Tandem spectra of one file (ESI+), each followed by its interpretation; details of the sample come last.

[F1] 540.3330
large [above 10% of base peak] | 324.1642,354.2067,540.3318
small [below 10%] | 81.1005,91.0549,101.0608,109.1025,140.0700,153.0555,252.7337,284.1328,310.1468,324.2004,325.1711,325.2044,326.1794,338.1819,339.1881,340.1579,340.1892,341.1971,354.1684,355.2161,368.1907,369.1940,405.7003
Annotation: By mass alone: 153.0555 C8H9O3+, 91.0549 C7H7+. RT 4.7 min.

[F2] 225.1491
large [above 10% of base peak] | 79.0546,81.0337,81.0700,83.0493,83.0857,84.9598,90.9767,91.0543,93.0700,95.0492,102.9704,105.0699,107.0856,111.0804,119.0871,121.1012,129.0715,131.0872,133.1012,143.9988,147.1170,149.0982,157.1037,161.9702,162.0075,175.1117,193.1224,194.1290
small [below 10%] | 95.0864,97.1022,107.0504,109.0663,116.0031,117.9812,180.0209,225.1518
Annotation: C13H21O3+; most likely C13H20O3 as [M+H]+. No structure assigned. RT 4.7 min.
Assigned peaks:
  194.1290 = C12H18O2+•
  193.1224 = C12H17O2+ (loss of CH4O)
  175.1117 = C12H15O+ (loss of CH6O2)
  147.1170 = C11H15+ (loss of C2H6O3)
  133.1012 = C10H13+ (loss of C3H8O3)
  121.1012 = C9H13+
  111.0804 = C7H11O+
  107.0856 = C8H11+
  105.0699 = C8H9+
  97.1022 = C7H13+
  95.0864 = C7H11+
  95.0492 = C6H7O+
  93.0700 = C7H9+
  91.0543 = C7H7+
  83.0857 = C6H11+
  83.0493 = C5H7O+
  81.0700 = C6H9+
  81.0337 = C5H5O+
  79.0546 = C6H7+
Possible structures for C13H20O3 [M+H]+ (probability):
  methyl 8-(furan-2-yl)octanoate, COC(=O)CCCCCCCc1ccco1 (0.38)
  none of these (0.62)

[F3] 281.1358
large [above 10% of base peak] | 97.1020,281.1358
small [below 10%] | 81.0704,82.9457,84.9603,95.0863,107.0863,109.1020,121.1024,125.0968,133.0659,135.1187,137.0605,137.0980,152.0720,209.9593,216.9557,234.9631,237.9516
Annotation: By mass alone: 125.0968 C8H13O+, 109.1020 C8H13+, 107.0863 C8H11+, 97.1020 C7H13+, 95.0863 C7H11+, 81.0704 C6H9+. RT 4.7 min.

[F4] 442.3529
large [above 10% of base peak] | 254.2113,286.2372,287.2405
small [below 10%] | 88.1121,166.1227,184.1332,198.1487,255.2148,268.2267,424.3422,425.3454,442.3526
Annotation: Tentative composition C25H48NO5+. RT 4.7 min.
Assigned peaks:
  442.3526 = C25H48NO5+ (precursor)
  424.3422 = C25H46NO4+ (loss of H2O)
  286.2372 = C16H32NO3+
  268.2267 = C16H30NO2+
  254.2113 = C15H28NO2+

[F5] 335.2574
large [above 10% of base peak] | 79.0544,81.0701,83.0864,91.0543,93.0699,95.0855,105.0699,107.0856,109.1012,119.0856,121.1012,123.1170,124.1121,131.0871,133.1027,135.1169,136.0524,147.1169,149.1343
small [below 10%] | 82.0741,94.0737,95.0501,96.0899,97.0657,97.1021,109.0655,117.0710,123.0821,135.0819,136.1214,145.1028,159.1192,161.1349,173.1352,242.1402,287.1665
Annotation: By mass alone: 147.1169 C11H15+, 135.1169 C10H15+, 124.1121 C8H14N+, 123.1170 C9H15+, 121.1012 C9H13+, 119.0856 C9H11+, 109.1012 C8H13+, 107.0856 C8H11+, 105.0699 C8H9+, 97.1021 C7H13+, 97.0657 C6H9O+, 95.0855 C7H11+, 95.0501 C6H7O+, 93.0699 C7H9+, 91.0543 C7H7+, 83.0864 C6H11+, 81.0701 C6H9+, 79.0544 C6H7+. Commonly read as 91.0543 (benzyl or tropylium), though other structures fit. RT 4.7 min.

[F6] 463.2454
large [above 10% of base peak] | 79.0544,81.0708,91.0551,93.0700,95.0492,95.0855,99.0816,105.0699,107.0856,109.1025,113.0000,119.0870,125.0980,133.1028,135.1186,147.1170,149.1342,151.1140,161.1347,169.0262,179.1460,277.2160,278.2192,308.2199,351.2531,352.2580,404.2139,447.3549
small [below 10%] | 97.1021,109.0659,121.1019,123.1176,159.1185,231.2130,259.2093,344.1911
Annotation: By mass alone: 147.1170 C11H15+, 123.1176 C9H15+, 121.1019 C9H13+, 107.0856 C8H11+, 105.0699 C8H9+, 97.1021 C7H13+, 95.0855 C7H11+, 93.0700 C7H9+, 91.0551 C7H7+, 81.0708 C6H9+, 79.0544 C6H7+. Commonly read as 91.0551 (benzyl or tropylium), though other structures fit. RT 4.7 min.

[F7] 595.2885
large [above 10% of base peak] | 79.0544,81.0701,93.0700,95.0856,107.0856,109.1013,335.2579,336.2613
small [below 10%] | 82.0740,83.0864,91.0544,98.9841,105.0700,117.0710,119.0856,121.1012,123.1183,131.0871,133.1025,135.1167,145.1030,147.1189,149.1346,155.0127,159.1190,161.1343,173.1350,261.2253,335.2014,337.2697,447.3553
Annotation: Likely the lipid LPI 18:3 (C27H47O12P, [M+H]+). RT 4.7 min.
Assigned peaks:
  335.2579 = C21H35O3+
  135.1167 = C10H15+
  121.1012 = C9H13+
  119.0856 = C9H11+
  109.1013 = C8H13+
  107.0856 = C8H11+
  105.0700 = C8H9+
  98.9841 = H4O4P+
  95.0856 = C7H11+
  93.0700 = C7H9+
  91.0544 = C7H7+
  81.0701 = C6H9+
  79.0544 = C6H7+

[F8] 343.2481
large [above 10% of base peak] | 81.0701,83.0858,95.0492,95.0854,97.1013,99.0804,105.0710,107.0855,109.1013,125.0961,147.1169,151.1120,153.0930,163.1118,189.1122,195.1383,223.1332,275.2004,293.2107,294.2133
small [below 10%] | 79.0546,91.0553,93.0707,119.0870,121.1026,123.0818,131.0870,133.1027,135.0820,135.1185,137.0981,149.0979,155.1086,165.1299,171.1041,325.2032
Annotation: Tentatively the lipid FA 18:2;O3 methyl ester (C19H34O5, [M+H]+). RT 4.7 min.
Assigned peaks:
  293.2107 = C18H29O3+ (loss of CH6O2)
  275.2004 = C18H27O2+ (loss of CH8O3)
  195.1383 = C12H19O2+
  189.1122 = C9H17O4+
  163.1118 = C11H15O+
  151.1120 = C10H15O+
  147.1169 = C11H15+
  125.0961 = C8H13O+
  109.1013 = C8H13+
  107.0855 = C8H11+
  99.0804 = C6H11O+
  97.1013 = C7H13+
  95.0854 = C7H11+
  95.0492 = C6H7O+
  93.0707 = C7H9+
  83.0858 = C6H11+
  81.0701 = C6H9+
  79.0546 = C6H7+

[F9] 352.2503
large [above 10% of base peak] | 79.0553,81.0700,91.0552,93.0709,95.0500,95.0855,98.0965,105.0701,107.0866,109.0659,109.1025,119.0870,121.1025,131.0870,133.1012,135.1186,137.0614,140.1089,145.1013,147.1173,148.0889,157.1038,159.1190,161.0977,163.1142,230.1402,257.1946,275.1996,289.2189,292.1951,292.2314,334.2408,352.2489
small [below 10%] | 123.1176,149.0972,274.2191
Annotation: The ion is C20H34NO4+. RT 4.7 min.

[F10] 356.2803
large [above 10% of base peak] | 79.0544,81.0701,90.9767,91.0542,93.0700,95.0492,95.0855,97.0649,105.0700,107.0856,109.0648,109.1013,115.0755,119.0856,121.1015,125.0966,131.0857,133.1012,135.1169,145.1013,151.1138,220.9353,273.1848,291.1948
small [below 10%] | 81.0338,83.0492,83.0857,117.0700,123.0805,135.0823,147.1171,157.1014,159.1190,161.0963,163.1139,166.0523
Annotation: Tentative composition C20H38NO4+. RT 4.7 min.
Assigned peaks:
  161.0963 = C11H13O+
  157.1014 = C12H13+
  147.1171 = C11H15+
  145.1013 = C11H13+
  135.1169 = C10H15+
  133.1012 = C10H13+
  131.0857 = C10H11+
  125.0966 = C8H13O+
  123.0805 = C8H11O+
  121.1015 = C9H13+
  119.0856 = C9H11+
  117.0700 = C9H9+
  115.0755 = C6H11O2+
  109.1013 = C8H13+
  109.0648 = C7H9O+
  107.0856 = C8H11+
  105.0700 = C8H9+
  97.0649 = C6H9O+
  95.0855 = C7H11+
  95.0492 = C6H7O+
  93.0700 = C7H9+
  91.0542 = C7H7+
  83.0857 = C6H11+
  83.0492 = C5H7O+
  81.0701 = C6H9+
  81.0338 = C5H5O+
  79.0544 = C6H7+

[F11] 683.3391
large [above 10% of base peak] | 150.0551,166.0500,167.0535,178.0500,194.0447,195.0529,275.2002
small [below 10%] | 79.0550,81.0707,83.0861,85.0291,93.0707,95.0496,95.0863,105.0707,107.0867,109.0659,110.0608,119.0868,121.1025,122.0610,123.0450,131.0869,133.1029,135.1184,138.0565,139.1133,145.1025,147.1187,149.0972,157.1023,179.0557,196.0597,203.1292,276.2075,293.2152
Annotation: By mass alone: 93.0707 C7H9+, 81.0707 C6H9+. RT 4.7 min.

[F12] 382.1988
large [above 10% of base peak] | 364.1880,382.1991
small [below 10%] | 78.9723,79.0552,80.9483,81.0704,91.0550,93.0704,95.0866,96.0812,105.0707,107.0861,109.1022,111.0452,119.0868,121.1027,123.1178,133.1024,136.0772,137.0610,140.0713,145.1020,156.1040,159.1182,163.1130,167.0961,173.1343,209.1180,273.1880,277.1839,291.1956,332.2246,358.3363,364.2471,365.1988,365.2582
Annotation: Tentative composition C21H29NNaO4+. RT 4.7 min.

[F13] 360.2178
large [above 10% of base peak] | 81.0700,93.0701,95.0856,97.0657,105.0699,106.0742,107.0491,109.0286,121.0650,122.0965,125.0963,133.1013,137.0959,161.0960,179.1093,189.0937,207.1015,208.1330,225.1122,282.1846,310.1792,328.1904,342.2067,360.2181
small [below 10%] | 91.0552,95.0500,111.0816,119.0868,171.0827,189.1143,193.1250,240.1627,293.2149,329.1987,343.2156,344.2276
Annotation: Tentative composition C21H30NO4+. A better scan would help confirm this. RT 4.8 min.
Assigned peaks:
  360.2181 = C21H30NO4+ (precursor)
  342.2067 = C21H28NO3+ (loss of H2O)
  328.1904 = C20H26NO3+ (loss of CH4O)
  310.1792 = C20H24NO2+ (loss of CH6O2)
  282.1846 = C19H24NO+ (loss of C2H6O3)
  225.1122 = C12H17O4+
  208.1330 = C12H18NO2+
  207.1015 = C12H15O3+
  161.0960 = C11H13O+
  137.0959 = C9H13O+
  133.1013 = C10H13+
  125.0963 = C8H13O+
  122.0965 = C8H12N+
  121.0650 = C8H9O+
  109.0286 = C6H5O2+
  107.0491 = C7H7O+
  105.0699 = C8H9+
  97.0657 = C6H9O+
  95.0856 = C7H11+
  95.0500 = C6H7O+
  93.0701 = C7H9+
  91.0552 = C7H7+
  81.0700 = C6H9+

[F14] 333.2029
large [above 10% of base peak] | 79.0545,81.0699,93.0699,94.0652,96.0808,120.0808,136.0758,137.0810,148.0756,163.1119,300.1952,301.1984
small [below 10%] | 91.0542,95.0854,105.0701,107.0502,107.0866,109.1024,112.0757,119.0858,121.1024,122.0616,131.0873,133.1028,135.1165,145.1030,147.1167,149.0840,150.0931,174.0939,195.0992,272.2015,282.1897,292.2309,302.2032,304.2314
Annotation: By mass alone: 147.1167 C11H15+, 135.1165 C10H15+, 120.0808 C8H10N+, 119.0858 C9H11+, 105.0701 C8H9+, 96.0808 C6H10N+, 95.0854 C7H11+, 94.0652 C6H8N+, 93.0699 C7H9+, 91.0542 C7H7+, 81.0699 C6H9+, 79.0545 C6H7+. Commonly read as 120.0808 (phenylalanine immonium), though other structures fit. RT 4.8 min.

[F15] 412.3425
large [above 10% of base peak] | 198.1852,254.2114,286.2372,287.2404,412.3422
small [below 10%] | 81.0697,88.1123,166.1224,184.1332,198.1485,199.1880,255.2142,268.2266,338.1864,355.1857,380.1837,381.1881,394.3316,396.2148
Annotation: Tentative composition C24H46NO4+. RT 4.8 min.
Assigned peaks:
  412.3422 = C24H46NO4+ (precursor)
  286.2372 = C16H32NO3+
  268.2266 = C16H30NO2+
  254.2114 = C15H28NO2+
  198.1852 = C12H24NO+
  184.1332 = C10H18NO2+

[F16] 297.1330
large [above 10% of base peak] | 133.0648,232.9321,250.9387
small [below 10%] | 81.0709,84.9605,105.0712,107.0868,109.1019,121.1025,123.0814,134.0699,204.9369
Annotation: C15H21O6+; most likely C15H20O6 as [M+H]+. No structure assigned. RT 4.8 min.
Assigned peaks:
  133.0648 = C9H9O+

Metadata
Source: Zea mays with Bacillus subtilis
MS platform: Q-Exactive
Preparation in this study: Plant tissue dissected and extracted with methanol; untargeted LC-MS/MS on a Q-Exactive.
This injection: extract: methanol; material: corn plant tissue; treatment: Bacillus subtilis inoculation
Title: Corn-Bacillus Interaction V
Keywords: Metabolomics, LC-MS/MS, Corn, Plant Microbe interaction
